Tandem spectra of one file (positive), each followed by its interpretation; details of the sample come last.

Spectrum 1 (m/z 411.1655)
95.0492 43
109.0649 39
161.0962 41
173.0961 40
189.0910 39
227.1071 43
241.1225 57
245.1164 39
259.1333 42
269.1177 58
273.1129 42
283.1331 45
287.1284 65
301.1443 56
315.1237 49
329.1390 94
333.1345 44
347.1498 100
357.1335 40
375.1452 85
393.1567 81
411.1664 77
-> [M+H]+ of C20H26O9; a weak lead is Bruceine D, CC1=CC(=O)C(O)C2(C)C1CC1OC(=O)C(O)C3(O)C4(C)OCC13C2C(O)C4O or something close to it. Estimated probability 0.69. It comes off at 4.9 min.
Annotated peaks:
- 411.1664: C20H27O9+ precursor
- 375.1452: C20H23O7+ (loss of 2 H2O)
- 357.1335: C20H21O6+ (loss of 3 H2O)
- 347.1498: C19H23O6+ (loss of CH2O2 + H2O)
- 333.1345: C18H21O6+ (loss of C2H6O3)
- 329.1390: C19H21O5+ (loss of CH6O4)
- 315.1237: C18H19O5+ (loss of C2H8O4)
- 301.1443: C18H21O4+
- 287.1284: C17H19O4+
- 283.1331: C18H19O3+
- 273.1129: C16H17O4+
- 269.1177: C17H17O3+
- 259.1333: C16H19O3+
- 241.1225: C16H17O2+
- 227.1071: C15H15O2+
- 189.0910: C12H13O2+
- 173.0961: C12H13O+
- 161.0962: C11H13O+
- 109.0649: C7H9O+
- 95.0492: C6H7O+

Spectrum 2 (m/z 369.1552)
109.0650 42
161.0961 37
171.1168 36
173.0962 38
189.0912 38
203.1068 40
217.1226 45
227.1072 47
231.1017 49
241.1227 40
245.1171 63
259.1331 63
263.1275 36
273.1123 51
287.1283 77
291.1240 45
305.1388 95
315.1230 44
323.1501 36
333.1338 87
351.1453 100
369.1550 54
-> Likely formula C18H24O8 ([M+H]+, ion C18H25O8+). Estimated probability 0.96. It comes off at 4.9 min.
Annotated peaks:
- 369.1550: C18H25O8+ precursor
- 333.1338: C18H21O6+ (loss of 2 H2O)
- 323.1501: C17H23O6+ (loss of CH2O2)
- 315.1230: C18H19O5+ (loss of 3 H2O)
- 305.1388: C17H21O5+ (loss of CH2O2 + H2O)
- 287.1283: C17H19O4+ (loss of CH6O4)
- 273.1123: C16H17O4+ (loss of C2H8O4)
- 263.1275: C15H19O4+
- 259.1331: C16H19O3+
- 245.1171: C15H17O3+
- 241.1227: C16H17O2+
- 231.1017: C14H15O3+
- 227.1072: C15H15O2+
- 217.1226: C14H17O2+
- 203.1068: C13H15O2+
- 189.0912: C12H13O2+
- 173.0962: C12H13O+
- 171.1168: C13H15+
- 161.0961: C11H13O+
- 109.0650: C7H9O+

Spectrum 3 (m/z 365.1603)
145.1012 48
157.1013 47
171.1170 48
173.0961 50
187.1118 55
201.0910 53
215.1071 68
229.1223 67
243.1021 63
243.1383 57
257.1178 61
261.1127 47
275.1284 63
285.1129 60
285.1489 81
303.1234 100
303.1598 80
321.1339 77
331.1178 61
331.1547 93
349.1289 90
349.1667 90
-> Tentative composition C19H25O7+. Estimated probability 0.64. It comes off at 5.1 min.
Annotated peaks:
- 349.1289: C18H21O7+ (loss of CH4)
- 331.1178: C18H19O6+ (loss of CH6O)
- 321.1339: C17H21O6+ (loss of C2H4O)
- 303.1598: C18H23O4+ (loss of CH2O3)
- 303.1234: C17H19O5+ (loss of C2H6O2)
- 285.1489: C18H21O3+ (loss of CH4O4)
- 285.1129: C17H17O4+ (loss of C2H8O3)
- 275.1284: C16H19O4+ (loss of C3H6O3)
- 261.1127: C15H17O4+
- 257.1178: C16H17O3+
- 243.1383: C16H19O2+
- 243.1021: C15H15O3+
- 229.1223: C15H17O2+
- 215.1071: C14H15O2+
- 201.0910: C13H13O2+
- 187.1118: C13H15O+
- 173.0961: C12H13O+
- 171.1170: C13H15+
- 157.1013: C12H13+
- 145.1012: C11H13+

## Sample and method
Source given for the study: environmental samples
Instrument: Q Exactive
Material: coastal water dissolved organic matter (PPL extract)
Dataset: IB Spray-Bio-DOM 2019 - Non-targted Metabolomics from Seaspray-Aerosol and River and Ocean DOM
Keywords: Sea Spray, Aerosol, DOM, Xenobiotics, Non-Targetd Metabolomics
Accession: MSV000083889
